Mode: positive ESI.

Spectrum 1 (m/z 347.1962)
70.066[15] C4H8N+
86.097[13] C5H12N+
130.087[15] C6H12NO2+
186.092[28] C12H12NO+
188.092[22] C8H14NO4+
202.088[11] C12H12NO2+
248.093[13] C13H14NO4+
252.160[100] C14H22NO3+
302.141[11] C17H20NO4+
347.201[41] precursor
Which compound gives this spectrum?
Ion formula probably C19H27N2O4+. It comes off at 513 s.

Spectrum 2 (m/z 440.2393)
70.066[75] C4H8N+
86.097[64] C5H12N+
116.071[32] C5H10NO2+
168.066[36] C8H10NO3+
177.055[100] C10H9O3+
213.125[29] C10H17N2O3+
291.135[37] C15H19N2O4+
309.145[48]
422.162[37]
422.229[44] C21H32N3O6+
Annotation?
Ion formula probably C21H34N3O7+. It comes off at 513 s.

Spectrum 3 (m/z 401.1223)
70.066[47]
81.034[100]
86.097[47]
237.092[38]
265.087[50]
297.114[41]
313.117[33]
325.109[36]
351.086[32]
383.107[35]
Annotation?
Fragments with one fitting formula: 86.097 C5H12N+, 81.034 C5H5O+, 70.066 C4H8N+. Commonly read as 86.097 (leucine or isoleucine immonium), 70.066 (proline immonium), though other structures fit. No confident formula. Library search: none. It comes off at 513 s.

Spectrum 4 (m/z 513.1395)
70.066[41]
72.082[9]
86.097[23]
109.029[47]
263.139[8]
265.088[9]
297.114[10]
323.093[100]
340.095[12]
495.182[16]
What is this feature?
Fragments with one fitting formula: 109.029 C6H5O2+, 86.097 C5H12N+, 72.082 C4H10N+, 70.066 C4H8N+. Commonly read as 86.097 (leucine or isoleucine immonium), 70.066 (proline immonium), though other structures fit. No confident formula. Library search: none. It comes off at 513 s.

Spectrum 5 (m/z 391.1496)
70.066[75] C4H8N+
86.097[41] C5H12N+
120.081[28] C8H10N+
162.092[51] C10H12NO+
180.066[36] C9H10NO3+
198.076[100]
226.071[92] C10H12NO5+
229.099[31]
254.081[29] C15H12NO3+
373.135[28]
Identity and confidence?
Ion formula probably C19H23N2O7+. It comes off at 513 s.

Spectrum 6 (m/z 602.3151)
70.066[100] C4H8N+
71.069[16]
217.134[30] C13H17N2O+
245.130[17] C14H17N2O2+
263.140[35] C14H19N2O3+
264.143[30] C7H18N7O4+
265.146[19]
360.193[17] C19H26N3O4+
361.196[25] C11H29N4O9+
362.199[26] C20H28NO5+
Identity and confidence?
Ion formula probably C25H44N7O10+. This spectrum alone may not be enough to confirm it. It comes off at 513 s.

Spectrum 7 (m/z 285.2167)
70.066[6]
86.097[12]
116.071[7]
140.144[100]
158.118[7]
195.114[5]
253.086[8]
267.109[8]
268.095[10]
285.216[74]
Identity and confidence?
Candidate ion formulas, none certain: C15H29N2O3+ 0.86. Top candidate: [M+H]+ of C15H28N2O3. If C15H29N2O3+: peaks explained: 158.118 C8H16NO2+, 140.144 C9H18N+, 116.071 C5H10NO2+, 86.097 C5H12N+, 70.066 C4H8N+. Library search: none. It comes off at 514 s.

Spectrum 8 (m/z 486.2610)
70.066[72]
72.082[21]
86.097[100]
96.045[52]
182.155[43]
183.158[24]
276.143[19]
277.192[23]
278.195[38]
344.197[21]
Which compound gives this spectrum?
Fragments with one fitting formula: 96.045 C5H6NO+, 86.097 C5H12N+, 72.082 C4H10N+, 70.066 C4H8N+. Commonly read as 86.097 (leucine or isoleucine immonium), 70.066 (proline immonium), though other structures fit. No confident formula. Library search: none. It comes off at 514 s.

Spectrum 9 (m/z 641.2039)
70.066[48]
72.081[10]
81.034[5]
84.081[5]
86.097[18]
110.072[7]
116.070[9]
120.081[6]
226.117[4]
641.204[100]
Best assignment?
Fragments with one fitting formula: 120.081 C8H10N+, 110.072 C5H8N3+, 86.097 C5H12N+, 84.081 C5H10N+, 81.034 C5H5O+, 72.081 C4H10N+, 70.066 C4H8N+. Commonly read as 86.097 (leucine or isoleucine immonium), 70.066 (proline immonium), though other structures fit. No confident formula. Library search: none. It comes off at 514 s.

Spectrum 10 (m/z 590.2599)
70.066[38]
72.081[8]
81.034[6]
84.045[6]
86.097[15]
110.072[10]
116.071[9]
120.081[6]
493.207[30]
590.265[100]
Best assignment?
Fragments with one fitting formula: 120.081 C8H10N+, 116.071 C5H10NO2+, 110.072 C5H8N3+, 86.097 C5H12N+, 84.045 C4H6NO+, 81.034 C5H5O+, 72.081 C4H10N+, 70.066 C4H8N+. Commonly read as 120.081 (phenylalanine immonium), 110.072 (histidine immonium), 86.097 (leucine or isoleucine immonium), though other structures fit. No confident formula. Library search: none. It comes off at 514 s.

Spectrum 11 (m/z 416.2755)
70.066[13] C4H8N+
72.082[8] C4H10N+
81.034[5] C5H5O+
86.097[17] C5H12N+
158.118[100] C8H16NO2+
227.097[7]
257.186[9] C13H25N2O3+
258.160[5]
338.141[5]
356.151[12]
Identity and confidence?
C20H38N3O6+; most likely C20H37N3O6 as [M+H]+. No structure assigned. A better scan would help confirm this. It comes off at 514 s.

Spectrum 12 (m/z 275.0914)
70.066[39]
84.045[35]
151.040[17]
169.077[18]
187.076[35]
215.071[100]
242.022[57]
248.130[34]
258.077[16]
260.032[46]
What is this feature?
Mass differences fit C2H4O2 to 215.071. Fragments with one fitting formula: 84.045 C4H6NO+, 70.066 C4H8N+. Commonly read as 84.045 (glutamate or glutamine fragment), 70.066 (proline immonium), though other structures fit. No confident formula. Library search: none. It comes off at 514 s.

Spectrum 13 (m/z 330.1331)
70.066[18] C4H8N+
72.082[46] C4H10N+
86.097[100] C5H12N+
164.071[82] C9H10NO2+
284.096[16]
312.121[17]
312.160[19]
313.213[92]
315.087[31]
330.134[95] precursor
Which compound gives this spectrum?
Ion formula probably C18H20NO5+. Another ion of the same compound would help confirm this. It comes off at 514 s.

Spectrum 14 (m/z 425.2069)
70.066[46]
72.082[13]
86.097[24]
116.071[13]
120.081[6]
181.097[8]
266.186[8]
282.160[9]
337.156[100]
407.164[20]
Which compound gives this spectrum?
Fragments with one fitting formula: 120.081 C8H10N+, 116.071 C5H10NO2+, 86.097 C5H12N+, 72.082 C4H10N+, 70.066 C4H8N+. Commonly read as 86.097 (leucine or isoleucine immonium), 70.066 (proline immonium), though other structures fit. No confident formula. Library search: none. It comes off at 514 s.

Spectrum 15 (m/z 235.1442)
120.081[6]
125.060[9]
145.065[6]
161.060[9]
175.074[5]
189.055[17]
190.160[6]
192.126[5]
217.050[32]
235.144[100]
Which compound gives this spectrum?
Ion formula probably C13H19N2O2+. Another ion of the same compound would help confirm this. It comes off at 515 s.

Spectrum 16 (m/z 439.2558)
70.066[82] C4H8N+
72.082[94] C4H10N+
86.097[98] C5H12N+
116.071[100] C5H10NO2+
183.151[21] C10H19N2O+
209.092[18] C10H13N2O3+
211.144[35] C11H19N2O2+
213.124[20] C10H17N2O3+
403.138[15]
421.150[14]
Which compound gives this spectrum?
C21H35N4O6+; most likely C21H34N4O6 as [M+H]+. No structure assigned. A better scan would help confirm this. It comes off at 515 s.

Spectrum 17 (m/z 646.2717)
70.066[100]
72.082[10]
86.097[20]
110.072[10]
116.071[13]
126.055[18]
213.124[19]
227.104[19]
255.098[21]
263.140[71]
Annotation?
Fragments with one fitting formula: 126.055 C6H8NO2+, 116.071 C5H10NO2+, 110.072 C5H8N3+, 86.097 C5H12N+, 72.082 C4H10N+, 70.066 C4H8N+. Commonly read as 86.097 (leucine or isoleucine immonium), 70.066 (proline immonium), though other structures fit. No confident formula. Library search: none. It comes off at 515 s.

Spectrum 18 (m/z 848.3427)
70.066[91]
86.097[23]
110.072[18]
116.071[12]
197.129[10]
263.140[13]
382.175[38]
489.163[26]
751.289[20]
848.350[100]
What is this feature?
Fragments with one fitting formula: 116.071 C5H10NO2+, 110.072 C5H8N3+, 86.097 C5H12N+, 70.066 C4H8N+. Commonly read as 110.072 (histidine immonium), 86.097 (leucine or isoleucine immonium), 70.066 (proline immonium), though other structures fit. No confident formula. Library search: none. It comes off at 515 s.

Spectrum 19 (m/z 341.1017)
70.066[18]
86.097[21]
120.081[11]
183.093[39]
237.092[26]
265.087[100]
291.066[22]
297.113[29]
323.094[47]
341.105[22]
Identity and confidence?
Mass differences fit H2O to 323.094, CO2 to 297.113. Fragments with one fitting formula: 120.081 C8H10N+, 86.097 C5H12N+, 70.066 C4H8N+. Commonly read as 86.097 (leucine or isoleucine immonium), 70.066 (proline immonium), though other structures fit. No confident formula. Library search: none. It comes off at 515 s.

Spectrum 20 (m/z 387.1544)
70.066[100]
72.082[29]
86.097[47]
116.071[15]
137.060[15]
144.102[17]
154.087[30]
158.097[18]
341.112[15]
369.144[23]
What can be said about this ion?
Mass differences fit H2O to 369.144. Candidate ion formulas, none certain: C20H23N2O6+ 0.85. Top candidate: [M+H]+ of C20H22N2O6. If C20H23N2O6+: assigned ions: 158.097 C11H12N+, 154.087 C8H12NO2+, 144.102 C7H14NO2+, 137.060 C8H9O2+, 116.071 C5H10NO2+, 86.097 C5H12N+, 72.082 C4H10N+, 70.066 C4H8N+. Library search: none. It comes off at 515 s.

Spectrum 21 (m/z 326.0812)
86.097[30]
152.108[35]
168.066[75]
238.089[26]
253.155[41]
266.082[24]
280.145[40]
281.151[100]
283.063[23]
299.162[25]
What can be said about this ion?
Fragments with one fitting formula: 168.066 C8H10NO3+, 152.108 C9H14NO+, 86.097 C5H12N+. Commonly read as 86.097 (leucine or isoleucine immonium), though other structures fit. No confident formula. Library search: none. It comes off at 515 s.

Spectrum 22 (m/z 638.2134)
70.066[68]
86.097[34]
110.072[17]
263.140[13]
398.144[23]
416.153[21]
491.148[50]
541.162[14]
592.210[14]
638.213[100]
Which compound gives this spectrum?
Mass differences fit CH2O2 to 592.210. Candidate ion formulas, none certain: C35H32N3O9+ 0.52. Top candidate: [M+H]+ of C35H31N3O9. If C35H32N3O9+: main product ions: 592.210 C34H30N3O7+, 541.162 C30H25N2O8+, 491.148 C26H23N2O8+, 263.140 C14H19N2O3+, 110.072 C5H8N3+, 86.097 C5H12N+, 70.066 C4H8N+. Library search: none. It comes off at 515 s.

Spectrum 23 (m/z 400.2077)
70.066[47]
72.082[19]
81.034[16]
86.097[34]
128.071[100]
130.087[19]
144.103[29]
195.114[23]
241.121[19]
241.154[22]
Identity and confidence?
Fragments with one fitting formula: 144.103 C7H14NO2+, 130.087 C6H12NO2+, 128.071 C6H10NO2+, 86.097 C5H12N+, 81.034 C5H5O+, 72.082 C4H10N+, 70.066 C4H8N+. Commonly read as 86.097 (leucine or isoleucine immonium), 70.066 (proline immonium), though other structures fit. No confident formula. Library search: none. It comes off at 515 s.

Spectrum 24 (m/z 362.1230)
70.066[100] C4H8N+
71.069[24]
116.071[63] C5H10NO2+
120.081[39] C8H10N+
219.150[32]
264.144[40]
265.145[80]
284.152[27]
302.140[87]
344.150[71]
What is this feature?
C18H20NO7+; most likely C18H19NO7 as [M+H]+. No structure assigned. It comes off at 515 s.

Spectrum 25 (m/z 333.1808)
70.066[8] C4H8N+
84.045[7] C4H6NO+
86.097[6] C5H12N+
162.092[5] C10H12NO+
261.102[8]
287.140[10] C16H19N2O3+
306.124[26]
315.219[6]
316.111[5]
333.182[100] precursor
Which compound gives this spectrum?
Ion formula probably C18H25N2O4+. It comes off at 515 s.

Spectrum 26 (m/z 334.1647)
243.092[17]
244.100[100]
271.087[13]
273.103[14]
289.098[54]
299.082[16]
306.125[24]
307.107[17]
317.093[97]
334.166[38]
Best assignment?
Likely metal adduct ion. It comes off at 515 s.

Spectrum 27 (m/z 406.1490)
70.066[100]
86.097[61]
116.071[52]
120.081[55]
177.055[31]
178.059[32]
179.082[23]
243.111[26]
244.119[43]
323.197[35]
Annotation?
Fragments with one fitting formula: 120.081 C8H10N+, 116.071 C5H10NO2+, 86.097 C5H12N+, 70.066 C4H8N+. Commonly read as 120.081 (phenylalanine immonium), 86.097 (leucine or isoleucine immonium), 70.066 (proline immonium), though other structures fit. No confident formula. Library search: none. It comes off at 516 s.

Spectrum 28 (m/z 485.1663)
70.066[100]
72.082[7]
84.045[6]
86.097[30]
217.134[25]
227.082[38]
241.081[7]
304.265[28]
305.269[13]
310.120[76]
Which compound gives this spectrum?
Fragments with one fitting formula: 86.097 C5H12N+, 84.045 C4H6NO+, 72.082 C4H10N+, 70.066 C4H8N+. Commonly read as 86.097 (leucine or isoleucine immonium), 70.066 (proline immonium), though other structures fit. Candidate ion formulas, none certain: C23H25N4O8+ 0.15. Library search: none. It comes off at 516 s.

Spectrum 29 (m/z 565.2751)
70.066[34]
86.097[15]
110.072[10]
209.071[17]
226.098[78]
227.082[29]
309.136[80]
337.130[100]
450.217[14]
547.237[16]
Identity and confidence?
Fragments with one fitting formula: 110.072 C5H8N3+, 86.097 C5H12N+, 70.066 C4H8N+. Commonly read as 86.097 (leucine or isoleucine immonium), 70.066 (proline immonium), though other structures fit. No confident formula. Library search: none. It comes off at 516 s.

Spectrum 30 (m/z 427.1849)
70.066[42] C4H8N+
72.082[24] C4H10N+
86.097[42] C5H12N+
116.071[16] C5H10NO2+
173.093[20] C7H13N2O3+
294.159[11] C15H22N2O4+•
324.124[22] C19H18NO4+
341.127[12]
342.134[15] C19H20NO5+
427.188[100] precursor
Identity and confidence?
C21H28N2NaO6+; most likely C21H28N2O6 as [M+Na]+. No structure assigned. Another ion of the same compound would help confirm this. It comes off at 516 s.

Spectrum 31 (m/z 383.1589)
70.066[21] C4H8N+
86.097[20] C5H12N+
156.077[10]
251.140[38] C13H19N2O3+
263.071[10] C17H11O3+
323.093[11] C19H15O5+
337.153[11]
351.088[20]
365.114[9]
383.162[100] precursor
What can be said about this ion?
Ion formula probably C21H23N2O5+. A better scan would help confirm this. It comes off at 516 s.

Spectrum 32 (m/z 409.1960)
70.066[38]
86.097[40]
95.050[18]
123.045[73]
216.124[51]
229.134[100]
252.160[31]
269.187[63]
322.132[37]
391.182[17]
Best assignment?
Mass differences fit C6H12O6 to 229.134. Fragments with one fitting formula: 123.045 C7H7O2+, 95.050 C6H7O+, 86.097 C5H12N+, 70.066 C4H8N+. Commonly read as 86.097 (leucine or isoleucine immonium), 70.066 (proline immonium), though other structures fit. Candidate ion formulas, none certain: C20H29N2O7+ 0.42. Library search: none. It comes off at 516 s.

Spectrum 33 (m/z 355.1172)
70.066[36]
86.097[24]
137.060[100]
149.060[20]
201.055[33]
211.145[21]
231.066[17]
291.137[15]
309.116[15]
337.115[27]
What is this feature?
Fragments with one fitting formula: 86.097 C5H12N+, 70.066 C4H8N+. Commonly read as 86.097 (leucine or isoleucine immonium), 70.066 (proline immonium), though other structures fit. Candidate ion formulas, none certain: C12H23N2O8S+ 0.09. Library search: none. It comes off at 516 s.

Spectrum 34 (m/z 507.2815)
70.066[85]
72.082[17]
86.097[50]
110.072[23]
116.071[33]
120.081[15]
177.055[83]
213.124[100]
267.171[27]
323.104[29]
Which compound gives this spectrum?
Fragments with one fitting formula: 120.081 C8H10N+, 116.071 C5H10NO2+, 110.072 C5H8N3+, 86.097 C5H12N+, 72.082 C4H10N+, 70.066 C4H8N+. Commonly read as 110.072 (histidine immonium), 86.097 (leucine or isoleucine immonium), 70.066 (proline immonium), though other structures fit. Candidate ion formulas, none certain: C25H39N4O7+ 0.14. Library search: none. It comes off at 516 s.

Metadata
Source given for the study: cereal vinegar sediment (food)
Instrument: Q Exactive HF-X
Study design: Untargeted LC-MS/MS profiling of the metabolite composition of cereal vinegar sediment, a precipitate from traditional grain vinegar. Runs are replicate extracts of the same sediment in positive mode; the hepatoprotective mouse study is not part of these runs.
Extract: 80% methanol
Material: cereal vinegar sediment
Method: positive mode, HSS T3, Q Exactive HF-X
Title: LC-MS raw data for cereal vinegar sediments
